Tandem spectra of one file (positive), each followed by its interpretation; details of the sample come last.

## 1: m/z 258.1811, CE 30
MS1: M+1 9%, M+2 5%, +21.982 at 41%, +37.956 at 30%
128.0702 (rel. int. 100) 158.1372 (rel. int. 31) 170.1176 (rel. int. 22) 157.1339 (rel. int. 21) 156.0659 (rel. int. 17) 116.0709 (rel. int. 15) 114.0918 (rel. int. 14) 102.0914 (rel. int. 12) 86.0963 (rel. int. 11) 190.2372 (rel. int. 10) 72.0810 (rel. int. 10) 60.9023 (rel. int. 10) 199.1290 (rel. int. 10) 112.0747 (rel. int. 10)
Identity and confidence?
Best ion formula, uncertain: C12H24N3O3+. This scan alone may not settle the call. (p = 0.75). RT = 47 s.
Peak formulas, by exact mass: 170.1176 C9H16NO2+ loss of C3H8N2O; 157.1339 C8H17N2O+; 156.0659 C7H10NO3+; 128.0702 C6H10NO2+; 116.0709 C5H10NO2+; 114.0918 C6H12NO+; 112.0747 C6H10NO+; 102.0914 C5H12NO+; 86.0963 C5H12N+; 72.0810 C4H10N+

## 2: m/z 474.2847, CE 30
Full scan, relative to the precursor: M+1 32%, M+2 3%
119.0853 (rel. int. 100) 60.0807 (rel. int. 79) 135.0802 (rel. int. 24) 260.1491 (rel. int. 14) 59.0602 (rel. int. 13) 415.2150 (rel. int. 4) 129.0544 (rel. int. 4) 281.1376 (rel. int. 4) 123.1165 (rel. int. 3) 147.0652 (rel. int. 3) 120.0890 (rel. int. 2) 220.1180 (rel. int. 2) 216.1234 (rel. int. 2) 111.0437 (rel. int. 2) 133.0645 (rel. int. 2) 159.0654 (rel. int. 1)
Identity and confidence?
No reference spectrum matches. No confident formula. By mass alone: 135.0802 C9H11O+, 119.0853 C9H11+, 60.0807 C3H10N+, 59.0602 C2H7N2+. RT = 48 s

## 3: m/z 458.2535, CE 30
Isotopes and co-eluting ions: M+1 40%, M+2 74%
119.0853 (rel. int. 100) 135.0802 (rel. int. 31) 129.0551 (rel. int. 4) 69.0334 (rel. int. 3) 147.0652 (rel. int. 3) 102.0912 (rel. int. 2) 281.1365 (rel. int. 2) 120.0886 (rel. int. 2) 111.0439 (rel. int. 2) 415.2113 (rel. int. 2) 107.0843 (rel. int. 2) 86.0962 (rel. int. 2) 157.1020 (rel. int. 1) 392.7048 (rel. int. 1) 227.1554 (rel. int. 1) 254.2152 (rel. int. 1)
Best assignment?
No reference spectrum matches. No confident formula. By mass alone: 135.0802 C9H11O+, 119.0853 C9H11+. RT = 48 s

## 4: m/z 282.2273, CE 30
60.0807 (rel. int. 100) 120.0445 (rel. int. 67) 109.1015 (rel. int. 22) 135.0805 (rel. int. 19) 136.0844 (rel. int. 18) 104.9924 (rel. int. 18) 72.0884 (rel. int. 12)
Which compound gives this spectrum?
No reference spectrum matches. No confident formula. By mass alone: 60.0807 C3H10N+. The spectrum may be mixed. RT = 48 s

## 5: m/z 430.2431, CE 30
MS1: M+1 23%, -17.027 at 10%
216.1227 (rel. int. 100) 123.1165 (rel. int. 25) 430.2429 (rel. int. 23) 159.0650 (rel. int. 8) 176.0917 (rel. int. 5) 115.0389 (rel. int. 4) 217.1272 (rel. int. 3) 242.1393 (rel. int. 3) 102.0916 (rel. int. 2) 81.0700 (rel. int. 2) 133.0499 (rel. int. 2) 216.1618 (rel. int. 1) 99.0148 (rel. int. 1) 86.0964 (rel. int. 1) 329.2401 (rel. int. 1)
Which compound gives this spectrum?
[M+H]+ of C21H35NO8, probably COC(=O)CCC(=O)OCCN1C(C)(C)CC(OC(=O)CCC(=O)OC)CC1(C)C. Class: Carboxylic acids and derivatives. (p = 0.77). RT = 48 s.
Peak formulas, by exact mass: 430.2429 C21H36NO8+ precursor; 216.1227 C10H18NO4+; 176.0917 C7H14NO4+; 159.0650 C7H11O4+ (piece *CCOC(=O)CCC(=O)OC); 123.1165 C9H15+
Structure candidates for C21H35NO8 [M+H]+, most likely first: COC(=O)CCC(=O)OCCN1C(C)(C)CC(OC(=O)CCC(=O)OC)CC1(C)C, p=77%; none of these, p=23%

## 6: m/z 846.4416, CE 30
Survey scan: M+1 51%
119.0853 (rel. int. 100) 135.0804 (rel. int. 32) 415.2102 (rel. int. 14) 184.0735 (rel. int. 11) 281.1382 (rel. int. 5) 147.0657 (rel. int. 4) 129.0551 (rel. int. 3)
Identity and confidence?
Best ion formula, uncertain: C48H64NO12+. This ion alone may not settle the call. (p = 0.71). RT = 49 s.
Peak formulas, by exact mass: 415.2102 C24H31O6+; 281.1382 C15H21O5+; 184.0735 C9H12O4+•; 147.0657 C6H11O4+; 135.0804 C9H11O+; 119.0853 C9H11+

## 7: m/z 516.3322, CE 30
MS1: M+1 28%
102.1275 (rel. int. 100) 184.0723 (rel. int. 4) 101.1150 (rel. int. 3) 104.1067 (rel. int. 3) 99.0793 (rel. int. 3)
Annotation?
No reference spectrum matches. Formula candidates: C30H46NO6+ 0.77. By mass alone: 102.1275 C6H16N+. RT = 49 s

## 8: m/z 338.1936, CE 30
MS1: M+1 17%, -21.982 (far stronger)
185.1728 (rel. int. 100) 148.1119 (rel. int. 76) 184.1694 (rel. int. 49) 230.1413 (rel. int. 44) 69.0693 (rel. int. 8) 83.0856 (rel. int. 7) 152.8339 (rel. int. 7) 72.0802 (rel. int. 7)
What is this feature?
The ion is C16H29NNaO5+. This ion alone may not settle the call. Much of the strong signal is not assigned to this ion. RT = 49 s

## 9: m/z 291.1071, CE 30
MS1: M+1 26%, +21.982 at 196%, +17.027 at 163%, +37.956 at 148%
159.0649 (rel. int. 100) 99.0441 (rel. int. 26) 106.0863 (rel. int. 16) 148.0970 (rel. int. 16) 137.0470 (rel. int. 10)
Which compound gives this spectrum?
The ion is C12H19O8+. This scan alone may not settle the call. (p = 0.93). RT = 49 s.
Peak formulas, by exact mass: 159.0649 C7H11O4+; 99.0441 C5H7O2+

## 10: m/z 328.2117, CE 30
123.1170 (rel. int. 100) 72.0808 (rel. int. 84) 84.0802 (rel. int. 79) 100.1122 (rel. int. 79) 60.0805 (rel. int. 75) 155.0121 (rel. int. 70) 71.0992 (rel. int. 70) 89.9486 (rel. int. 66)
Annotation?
Best ion formula, uncertain: C17H30NO5+. (p = 0.52) The spectrum may be mixed. RT = 49 s.
Peak formulas, by exact mass: 123.1170 C9H15+; 100.1122 C6H14N+; 84.0802 C5H10N+; 72.0808 C4H10N+; 60.0805 C3H10N+

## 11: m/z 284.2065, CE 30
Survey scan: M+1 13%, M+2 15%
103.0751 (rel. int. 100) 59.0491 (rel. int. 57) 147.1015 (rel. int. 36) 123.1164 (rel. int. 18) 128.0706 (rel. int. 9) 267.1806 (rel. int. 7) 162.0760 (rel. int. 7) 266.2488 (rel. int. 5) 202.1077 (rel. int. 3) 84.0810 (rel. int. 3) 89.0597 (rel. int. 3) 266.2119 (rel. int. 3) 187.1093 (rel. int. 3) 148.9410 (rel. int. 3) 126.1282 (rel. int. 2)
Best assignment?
[M+NH4]+ of C12H26O6, probably 2,5,8,11,14,17-Hexaoxaoctadecane, COCCOCCOCCOCCOCCOC. Class: Organooxygen compounds. (p = 0.84). RT = 50 s.
Peak formulas, by exact mass: 267.1806 C12H27O6+ loss of NH3; 147.1015 C7H15O3+ (piece *CCOCCOCCOC); 123.1164 C9H15+; 103.0751 C5H11O2+ (piece *CCOCCOC); 59.0491 C3H7O+
Structure candidates for C12H26O6 [M+NH4]+, most likely first: 2,5,8,11,14,17-Hexaoxaoctadecane, COCCOCCOCCOCCOCCOC, p=84%; none of these, p=16%

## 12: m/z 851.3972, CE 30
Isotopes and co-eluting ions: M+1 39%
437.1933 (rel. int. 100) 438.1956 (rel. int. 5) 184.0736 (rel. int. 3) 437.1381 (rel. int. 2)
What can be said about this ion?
Best ion formula, uncertain: C48H60NaO12+. (p = 0.73). RT = 50 s.
Peak formulas, by exact mass: 437.1933 C24H30NaO6+

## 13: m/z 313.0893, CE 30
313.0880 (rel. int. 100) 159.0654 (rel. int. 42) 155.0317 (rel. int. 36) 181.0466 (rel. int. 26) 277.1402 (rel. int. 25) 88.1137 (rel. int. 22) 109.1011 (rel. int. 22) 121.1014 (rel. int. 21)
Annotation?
Best ion formula, uncertain: C12H18NaO8+. (p = 0.73) The spectrum may be mixed. RT = 50 s.
Peak formulas, by exact mass: 313.0880 C12H18NaO8+ precursor; 181.0466 C7H10NaO4+; 159.0654 C7H11O4+; 155.0317 C5H8NaO4+; 121.1014 C9H13+; 109.1011 C8H13+
Structure candidates for C12H18O8 [M+Na]+, most likely first: 2-(2-acetyloxypropanoyloxy)ethyl 2-acetyloxypropanoate, CC(=O)OC(C)C(=O)OCCOC(=O)C(C)OC(C)=O, p=26%; COC(=O)C(C)OC(=O)C(C)OC(=O)C(C)OC(C)=O, p=4%; none of these, p=70%

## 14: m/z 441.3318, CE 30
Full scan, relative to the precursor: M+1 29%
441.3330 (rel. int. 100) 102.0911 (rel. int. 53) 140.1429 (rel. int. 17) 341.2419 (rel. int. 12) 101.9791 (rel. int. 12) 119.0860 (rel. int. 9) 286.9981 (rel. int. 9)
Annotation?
Likely formula C24H44N2O5 ([M+H]+, ion C24H45N2O5+). Class: Piperidines. This scan alone may not settle the call. (p = 0.92). RT = 50 s.
Peak formulas, by exact mass: 441.3330 C24H45N2O5+ precursor; 341.2419 C18H33N2O4+; 140.1429 C9H18N+; 119.0860 C9H11+; 102.0911 C5H12NO+
Structure candidates for C24H44N2O5 [M+H]+, most likely first: CC1(C)CC(OC(=O)CCC(=O)OC2CC(C)(C)N(CCO)C(C)(C)C2)CC(C)(C)N1 (in silico), p=11%; none of these, p=89%

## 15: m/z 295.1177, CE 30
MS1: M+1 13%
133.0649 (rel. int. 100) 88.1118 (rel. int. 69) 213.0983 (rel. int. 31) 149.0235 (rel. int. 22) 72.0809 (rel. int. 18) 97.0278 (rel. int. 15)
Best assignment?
The ion is C15H19O6+. This scan alone may not settle the call. (p = 0.97). RT = 50 s.
Peak formulas, by exact mass: 149.0235 C8H5O3+; 133.0649 C9H9O+; 97.0278 C5H5O2+

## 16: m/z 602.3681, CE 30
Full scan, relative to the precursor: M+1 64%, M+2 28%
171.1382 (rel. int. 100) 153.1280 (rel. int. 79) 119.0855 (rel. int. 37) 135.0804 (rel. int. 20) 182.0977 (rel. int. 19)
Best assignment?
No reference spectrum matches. No confident formula. By mass alone: 135.0804 C9H11O+, 119.0855 C9H11+. RT = 50 s

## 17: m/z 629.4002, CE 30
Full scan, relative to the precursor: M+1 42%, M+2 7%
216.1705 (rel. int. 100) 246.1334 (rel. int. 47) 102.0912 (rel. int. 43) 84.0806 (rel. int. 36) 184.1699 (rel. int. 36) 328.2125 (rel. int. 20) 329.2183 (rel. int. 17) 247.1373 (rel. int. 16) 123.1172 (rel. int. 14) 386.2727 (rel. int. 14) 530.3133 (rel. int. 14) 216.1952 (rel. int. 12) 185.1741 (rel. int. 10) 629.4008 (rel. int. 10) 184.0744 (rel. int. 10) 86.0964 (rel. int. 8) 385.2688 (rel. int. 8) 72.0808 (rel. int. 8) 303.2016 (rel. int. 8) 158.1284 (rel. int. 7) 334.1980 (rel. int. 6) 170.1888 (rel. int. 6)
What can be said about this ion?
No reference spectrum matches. No confident formula. By mass alone: 158.1284 C7H16N3O+, 102.0912 C5H12NO+, 86.0964 C5H12N+, 84.0806 C5H10N+, 72.0808 C4H10N+. Possible markers: 84.0806 (lysine or pipecolate immonium). RT = 51 s

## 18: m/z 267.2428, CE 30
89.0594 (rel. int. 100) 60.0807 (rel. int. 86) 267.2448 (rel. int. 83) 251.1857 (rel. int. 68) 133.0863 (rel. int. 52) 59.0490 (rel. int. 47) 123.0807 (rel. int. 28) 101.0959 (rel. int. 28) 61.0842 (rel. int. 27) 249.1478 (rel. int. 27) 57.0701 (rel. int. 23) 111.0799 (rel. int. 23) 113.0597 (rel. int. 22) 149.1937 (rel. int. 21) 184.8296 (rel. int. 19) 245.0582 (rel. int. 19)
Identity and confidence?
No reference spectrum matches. No confident formula. By mass alone: 111.0799 C7H11O+, 101.0959 C6H13O+, 60.0807 C3H10N+, 59.0490 C3H7O+, 57.0701 C4H9+. The spectrum may be mixed. RT = 51 s

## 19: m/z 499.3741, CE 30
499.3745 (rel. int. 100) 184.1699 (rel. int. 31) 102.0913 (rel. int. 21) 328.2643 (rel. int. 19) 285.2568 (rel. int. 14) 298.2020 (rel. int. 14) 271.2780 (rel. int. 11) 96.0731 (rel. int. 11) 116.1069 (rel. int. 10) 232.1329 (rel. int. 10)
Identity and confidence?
Best ion formula, uncertain: C27H51N2O6+. This scan alone may not settle the call. (p = 0.84). RT = 51 s.
Peak formulas, by exact mass: 499.3745 C27H51N2O6+ precursor; 232.1329 C14H18NO2+; 184.1699 C11H22NO+; 116.1069 C6H14NO+; 102.0913 C5H12NO+

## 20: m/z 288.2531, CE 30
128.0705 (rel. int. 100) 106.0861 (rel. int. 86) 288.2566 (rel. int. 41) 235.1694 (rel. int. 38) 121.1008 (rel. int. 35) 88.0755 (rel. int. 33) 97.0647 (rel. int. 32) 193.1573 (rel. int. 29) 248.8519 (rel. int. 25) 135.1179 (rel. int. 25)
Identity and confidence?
Best ion formula, uncertain: C16H34NO3+. (p = 0.74) The spectrum may be mixed. RT = 51 s.
Peak formulas, by exact mass: 193.1573 C13H21O+ loss of C3H13NO2; 128.0705 C6H10NO2+; 121.1008 C9H13+; 106.0861 C4H12NO2+; 97.0647 C6H9O+; 88.0755 C4H10NO+
Structure candidates, most likely first: CCCCCCCCCCCC(=O)OCC=CCO as [M+NH4]+ (in silico), p=10%; Lauryl diethanolamide, CCCCCCCCCCCC(=O)N(CCO)CCO as [M+H]+, p=4%; none of these, p=86%

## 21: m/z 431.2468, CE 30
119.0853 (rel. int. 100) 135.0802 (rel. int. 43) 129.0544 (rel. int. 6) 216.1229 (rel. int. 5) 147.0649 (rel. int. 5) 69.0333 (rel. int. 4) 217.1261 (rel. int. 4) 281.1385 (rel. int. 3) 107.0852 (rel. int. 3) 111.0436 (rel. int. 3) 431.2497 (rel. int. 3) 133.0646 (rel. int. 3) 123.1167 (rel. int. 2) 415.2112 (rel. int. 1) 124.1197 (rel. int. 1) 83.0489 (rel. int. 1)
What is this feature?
The ion is C21H36NO8+. What was isolated is the M+1 isotope of that ion. (p = 0.92). RT = 51 s

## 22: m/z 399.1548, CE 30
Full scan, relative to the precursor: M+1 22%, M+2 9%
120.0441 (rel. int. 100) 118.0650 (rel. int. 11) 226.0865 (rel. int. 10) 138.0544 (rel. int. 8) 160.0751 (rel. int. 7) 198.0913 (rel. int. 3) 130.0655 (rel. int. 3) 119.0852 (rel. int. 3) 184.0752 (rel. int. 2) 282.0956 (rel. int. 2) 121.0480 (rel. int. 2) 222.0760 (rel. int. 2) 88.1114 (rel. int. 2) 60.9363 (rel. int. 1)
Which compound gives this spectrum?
Tentatively Nc1ccccc1C(=O)OCC1OC(n2ccc3ccccc32)C(O)C(O)C1O (C21H22N2O6, [M+H]+). (p = 0.66). RT = 51 s.
Peak formulas, by exact mass: 226.0865 C14H12NO2+; 160.0751 C10H10NO+; 138.0544 C7H8NO2+; 120.0441 C7H6NO+; 118.0650 C8H8N+
Structure candidates for C21H22N2O6 [M+H]+, most likely first: Nc1ccccc1C(=O)OCC1OC(n2ccc3ccccc32)C(O)C(O)C1O, p=66%; none of these, p=34%

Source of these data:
Organism or sample type: Caenorhabditis elegans
Instrument: Thermo Orbitrap ID-X Tribrid
Study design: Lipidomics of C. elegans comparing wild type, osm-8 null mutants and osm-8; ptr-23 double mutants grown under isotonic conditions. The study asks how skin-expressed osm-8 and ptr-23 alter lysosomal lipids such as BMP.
This injection: material: whole worms (day 1 adults); method: positive mode lipidomics, C18; medium: NGM plates with OP50, 51 mM NaCl; time: day 1 adult; genotype: wild type
Title: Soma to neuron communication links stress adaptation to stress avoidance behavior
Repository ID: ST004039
